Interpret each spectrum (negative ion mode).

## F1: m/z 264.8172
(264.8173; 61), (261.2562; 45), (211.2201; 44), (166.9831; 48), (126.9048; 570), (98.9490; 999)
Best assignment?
Likely inorganic or metal-containing ion. Eluted at 22.1 min. CE 37.

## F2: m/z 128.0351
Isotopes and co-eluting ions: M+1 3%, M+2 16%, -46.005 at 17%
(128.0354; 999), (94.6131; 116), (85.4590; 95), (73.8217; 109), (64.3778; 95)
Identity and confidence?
Ion formula C5H6NO3-; adduct and structure open. This scan alone may not settle the call. Eluted at 22.1 min. CE 37.

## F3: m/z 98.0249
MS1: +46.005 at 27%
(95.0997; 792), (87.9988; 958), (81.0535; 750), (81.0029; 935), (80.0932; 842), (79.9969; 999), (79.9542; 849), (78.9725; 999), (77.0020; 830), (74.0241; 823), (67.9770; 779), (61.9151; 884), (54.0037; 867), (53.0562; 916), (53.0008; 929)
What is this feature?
Best ion formula, uncertain: C4H4NO2-. Much of the strong signal is not assigned to this ion. Eluted at 22.3 min. CE 37.

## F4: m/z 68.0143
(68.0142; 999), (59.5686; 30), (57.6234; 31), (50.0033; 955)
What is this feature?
Ion formula C3H2NO-; adduct and structure open. This ion alone may not settle the call. Eluted at 22.1 min. CE 37.
Peaks:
50.0033 C3N- loss of H2O
68.0142 C3H2NO- (precursor)

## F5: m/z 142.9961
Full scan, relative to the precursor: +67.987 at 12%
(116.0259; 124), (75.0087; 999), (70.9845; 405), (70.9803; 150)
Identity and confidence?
Best ion formula, uncertain: C3H4NaO5-. This ion alone may not settle the call. Eluted at 22.4 min. CE 37.
Peaks:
75.0087 C2H3O3- loss of CHNaO2

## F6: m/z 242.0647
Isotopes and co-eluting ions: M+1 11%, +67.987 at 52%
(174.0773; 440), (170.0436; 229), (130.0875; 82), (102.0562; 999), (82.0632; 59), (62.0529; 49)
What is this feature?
Formula: undetermined. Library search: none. Eluted at 22.3 min. CE 37.

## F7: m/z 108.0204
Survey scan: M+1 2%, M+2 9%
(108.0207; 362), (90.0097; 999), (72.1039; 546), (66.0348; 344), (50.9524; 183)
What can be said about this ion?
Likely formula C4H3N3O ([M-H]-, ion C4H2N3O-). Eluted at 22.1 min. CE 37.

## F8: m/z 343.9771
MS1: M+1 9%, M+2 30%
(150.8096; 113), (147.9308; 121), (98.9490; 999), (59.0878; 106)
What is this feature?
Likely inorganic or metal-containing ion. Eluted at 22.1 min. CE 37.

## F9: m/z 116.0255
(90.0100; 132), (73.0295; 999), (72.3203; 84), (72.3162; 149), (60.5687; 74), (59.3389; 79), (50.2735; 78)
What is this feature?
Ion formula C6H2N3-; adduct and structure open. This scan alone may not settle the call. Much of the strong signal is not assigned to this ion. The spectrum may be mixed. Eluted at 22.3 min. CE 37.

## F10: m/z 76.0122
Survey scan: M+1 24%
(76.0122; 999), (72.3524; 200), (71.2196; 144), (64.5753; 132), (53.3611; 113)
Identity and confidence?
Ion formula C2H3O3-; adduct and structure open. The selected precursor is its M+1 isotope peak. Eluted at 22.2 min. CE 37.

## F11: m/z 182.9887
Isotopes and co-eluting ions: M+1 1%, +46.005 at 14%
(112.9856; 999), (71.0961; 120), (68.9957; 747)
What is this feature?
Ion formula C3HF6O2-; adduct and structure open. This scan alone may not settle the call. Eluted at 22.1 min. CE 37.
Peaks:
68.9957 CF3-
112.9856 C2F3O2- loss of CHF3

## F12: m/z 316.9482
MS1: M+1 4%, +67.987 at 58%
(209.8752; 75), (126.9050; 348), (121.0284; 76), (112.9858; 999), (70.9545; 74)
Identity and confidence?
Likely inorganic or metal-containing ion. Eluted at 22.0 min. CE 37.

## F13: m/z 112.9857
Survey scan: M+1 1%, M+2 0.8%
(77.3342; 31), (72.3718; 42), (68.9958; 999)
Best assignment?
Likely formula C2HF3O2 ([M-H]-, ion C2F3O2-). Likely class: Carboxylic acids and derivatives. This scan alone may not settle the call. Eluted at 22.3 min. CE 37.
Structure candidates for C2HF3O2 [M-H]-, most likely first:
Trifluoroacetic acid, O=C(O)C(F)(F)F, p=44%
2,2-difluoro-2-hydroxyacetyl fluoride, O=C(F)C(O)(F)F, p=13%
fluoro 2,2-difluoroacetate, O=C(OF)C(F)F, p=3%
other, p=40%
Peaks:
68.9958 CF3- loss of CO2

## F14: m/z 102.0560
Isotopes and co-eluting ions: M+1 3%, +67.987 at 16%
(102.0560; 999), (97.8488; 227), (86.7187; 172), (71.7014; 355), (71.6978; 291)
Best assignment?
Ion formula C4H8NO2-; adduct and structure open. This scan alone may not settle the call. Eluted at 22.3 min. CE 37.

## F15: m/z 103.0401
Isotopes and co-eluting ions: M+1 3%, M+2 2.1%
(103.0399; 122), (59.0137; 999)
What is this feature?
Ion formula C4H7O3-; adduct and structure open. This scan alone may not settle the call. Eluted at 22.0 min. CE 37.
Peaks:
59.0137 C2H3O2- loss of C2H4O
103.0399 C4H7O3- (precursor)

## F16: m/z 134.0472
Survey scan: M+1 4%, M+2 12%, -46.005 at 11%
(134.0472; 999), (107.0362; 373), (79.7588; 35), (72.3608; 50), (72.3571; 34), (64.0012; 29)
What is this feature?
Ion formula C5H4N5-; adduct and structure open. This scan alone may not settle the call. Eluted at 22.1 min. CE 37.
Peaks:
107.0362 C4H3N4- loss of HCN
134.0472 C5H4N5- (precursor)

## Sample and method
Source: Mus musculus
MS platform: Thermo Q Exactive Plus Orbitrap
Study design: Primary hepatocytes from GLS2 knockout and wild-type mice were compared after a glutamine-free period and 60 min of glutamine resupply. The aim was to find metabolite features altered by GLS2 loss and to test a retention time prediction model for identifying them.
Sample: material: primary hepatocytes; treatment: 5 mM glutamine resupply after glutamine-free medium; genotype: GLS2 knockout; time: 60 min after glutamine; chromatography: Other; HILICpak VT50 2D column (150 mm x 2.0 mm, 5 µm particle size, Shodex, Japan)
Study: GLS2KO vs WT mouse hepatocytes
